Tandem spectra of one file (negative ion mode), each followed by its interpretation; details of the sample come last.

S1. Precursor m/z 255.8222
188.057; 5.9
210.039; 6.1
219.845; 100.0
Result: Likely inorganic or metal-containing ion. Estimated probability 0.65. Retention time: 4.7 min. Collision energy 30.

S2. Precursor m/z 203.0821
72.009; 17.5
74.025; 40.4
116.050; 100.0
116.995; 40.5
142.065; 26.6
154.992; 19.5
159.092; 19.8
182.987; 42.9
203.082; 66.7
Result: [M-H]- of C11H12N2O2; best candidate, uncertain: Tryptophan, NC(Cc1c[nH]c2ccccc12)C(=O)O. Estimated probability 0.58. Retention time: 4.7 min. Collision energy 30.
Fragment ions: 203.082 C11H11N2O2- (precursor) | 159.092 C10H11N2- (loss of CO2) | 142.065 C10H8N- (loss of CH3NO2) | 116.050 C8H6N- (loss of C3H5NO2) | 74.025 C2H4NO2- (loss of C9H7N) | 72.009 C2H2NO2- (loss of C9H9N)
Structure candidates for C11H12N2O2 [M-H]-, most likely first: 0.58 Tryptophan, NC(Cc1c[nH]c2ccccc12)C(=O)O | 0.42 something else

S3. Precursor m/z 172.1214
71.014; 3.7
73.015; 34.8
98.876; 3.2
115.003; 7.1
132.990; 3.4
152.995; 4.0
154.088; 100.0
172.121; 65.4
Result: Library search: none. No formula scored well. Retention time: 4.7 min. Collision energy 30.

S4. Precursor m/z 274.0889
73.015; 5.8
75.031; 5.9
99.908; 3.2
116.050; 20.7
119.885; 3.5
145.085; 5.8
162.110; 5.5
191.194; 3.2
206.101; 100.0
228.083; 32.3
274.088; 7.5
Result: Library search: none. Formula candidates: C15H16NO2S- (score 0.24, explains 64%). Neutral losses: CH2O2 to 228.083. Retention time: 4.7 min. Collision energy 30.

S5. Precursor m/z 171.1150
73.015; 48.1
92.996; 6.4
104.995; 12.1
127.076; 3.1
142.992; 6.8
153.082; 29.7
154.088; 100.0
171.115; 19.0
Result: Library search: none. No formula scored well. Neutral losses: NH3 to 154.088. The spectrum may be mixed. Retention time: 4.7 min. Collision energy 30.

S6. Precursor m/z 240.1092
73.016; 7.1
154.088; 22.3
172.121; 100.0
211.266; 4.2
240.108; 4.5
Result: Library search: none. No formula scored well. Retention time: 4.8 min. Collision energy 30.

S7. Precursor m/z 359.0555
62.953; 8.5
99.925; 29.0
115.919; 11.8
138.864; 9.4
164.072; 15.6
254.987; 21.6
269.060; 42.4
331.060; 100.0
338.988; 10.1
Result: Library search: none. Formula candidates: C13H15N2O8S- (score 0.29, explains 58%). Neutral losses: CO to 331.060. Retention time: 4.8 min. Collision energy 30.

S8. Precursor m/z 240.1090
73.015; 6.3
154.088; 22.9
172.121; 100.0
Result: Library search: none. No formula scored well. Retention time: 4.8 min. Collision energy 30.

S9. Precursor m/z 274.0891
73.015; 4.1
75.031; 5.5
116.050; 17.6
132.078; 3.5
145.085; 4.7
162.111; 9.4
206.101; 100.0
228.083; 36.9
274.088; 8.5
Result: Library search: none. Formula candidates: C15H16NO2S- (score 0.30, explains 75%). Neutral losses: CH2O2 to 228.083. Retention time: 4.9 min. Collision energy 30.

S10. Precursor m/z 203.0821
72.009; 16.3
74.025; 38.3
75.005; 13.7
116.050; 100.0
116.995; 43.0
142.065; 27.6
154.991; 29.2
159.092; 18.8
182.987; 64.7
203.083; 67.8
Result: [M-H]- of C11H12N2O2; best candidate, uncertain: Tryptophan, NC(Cc1c[nH]c2ccccc12)C(=O)O. Estimated probability 0.58. Retention time: 4.9 min. Collision energy 30.
Fragment ions: 203.083 C11H11N2O2- (precursor) | 159.092 C10H11N2- (loss of CO2) | 142.065 C10H8N- (loss of CH3NO2) | 116.050 C8H6N- (loss of C3H5NO2) | 74.025 C2H4NO2- (loss of C9H7N) | 72.009 C2H2NO2- (loss of C9H9N)
Structure candidates for C11H12N2O2 [M-H]-, most likely first: 0.58 Tryptophan, NC(Cc1c[nH]c2ccccc12)C(=O)O | 0.42 something else

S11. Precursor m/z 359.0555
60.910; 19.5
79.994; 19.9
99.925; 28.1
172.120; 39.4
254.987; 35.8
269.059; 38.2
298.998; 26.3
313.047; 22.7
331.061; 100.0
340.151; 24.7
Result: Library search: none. No formula scored well. Neutral losses: CO to 331.061, CH2O2 to 313.047. Retention time: 4.9 min. Collision energy 30.

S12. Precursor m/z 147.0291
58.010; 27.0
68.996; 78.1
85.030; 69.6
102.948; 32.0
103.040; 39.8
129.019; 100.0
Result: Ion formula C5H7O5-; adduct and structure open. This scan alone may not settle the call. Estimated probability 0.90. The spectrum may be mixed. Retention time: 4.9 min. Collision energy 30.
Fragment ions: 129.019 C5H5O4- (loss of H2O) | 103.040 C4H7O3- (loss of CO2) | 85.030 C4H5O2- (loss of CH2O3)

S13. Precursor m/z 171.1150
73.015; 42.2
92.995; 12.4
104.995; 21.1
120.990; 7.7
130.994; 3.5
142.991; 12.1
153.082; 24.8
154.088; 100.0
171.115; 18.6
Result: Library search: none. Formula candidates: C8H15N2O2- (score 0.81, explains 40%). Top candidate: [M-H]- of C8H16N2O2. Neutral losses: NH3 to 154.088. Retention time: 5.0 min. Collision energy 30.

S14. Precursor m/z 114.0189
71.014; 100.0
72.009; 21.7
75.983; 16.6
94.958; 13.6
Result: Likely formula C4H5NO3 ([M-H]-, ion C4H4NO3-). Estimated probability 0.88. Retention time: 5.0 min. Collision energy 30.
Fragment ions: 72.009 C2H2NO2- (loss of C2H2O) | 71.014 C3H3O2- (loss of HNCO)
Structure candidates for C4H5NO3 [M-H]-, most likely first: 0.29 N-Hydroxysuccinimide, O=C1CCC(=O)N1O | 0.09 4-oxoazetidine-2-carboxylic acid, O=C1CC(C(=O)O)N1 | 0.62 something else

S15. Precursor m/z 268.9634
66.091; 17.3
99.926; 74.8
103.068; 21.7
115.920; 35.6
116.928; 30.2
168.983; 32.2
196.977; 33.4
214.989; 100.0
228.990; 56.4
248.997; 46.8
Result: Likely inorganic or metal-containing ion. This scan alone may not settle the call. Estimated probability 0.78. Retention time: 5.0 min. Collision energy 30.

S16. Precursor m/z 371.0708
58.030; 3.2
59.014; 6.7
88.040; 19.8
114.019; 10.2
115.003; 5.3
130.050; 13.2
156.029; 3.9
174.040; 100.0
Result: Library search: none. Formula candidates: C14H15N2O10- (score 0.36, explains 90%). Retention time: 5.0 min. Collision energy 30.

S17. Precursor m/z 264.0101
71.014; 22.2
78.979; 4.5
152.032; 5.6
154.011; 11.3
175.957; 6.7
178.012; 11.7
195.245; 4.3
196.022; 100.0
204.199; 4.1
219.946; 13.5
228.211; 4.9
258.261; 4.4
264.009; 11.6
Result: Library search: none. Formula candidates: C7H10N3O4S2- (score 0.18, explains 68%). Retention time: 5.0 min. Collision energy 30.

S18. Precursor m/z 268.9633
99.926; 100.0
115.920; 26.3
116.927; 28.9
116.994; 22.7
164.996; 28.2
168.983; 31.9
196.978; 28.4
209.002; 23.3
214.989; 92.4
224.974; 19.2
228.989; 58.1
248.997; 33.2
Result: Likely inorganic or metal-containing ion. This scan alone may not settle the call. Estimated probability 0.78. Retention time: 5.0 min. Collision energy 30.

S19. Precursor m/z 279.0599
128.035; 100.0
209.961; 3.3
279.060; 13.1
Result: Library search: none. Formula candidates: C12H11N2O6- (score 0.14, explains 48%). Retention time: 5.2 min. Collision energy 30.

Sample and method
MS platform: Thermo Q Exactive HF hybrid Orbitrap
Sample: run type: pooled QC; chromatography: HILIC; XBridge BEH Amide (100 x 2.1mm,2.5um); material: HEK cells
Data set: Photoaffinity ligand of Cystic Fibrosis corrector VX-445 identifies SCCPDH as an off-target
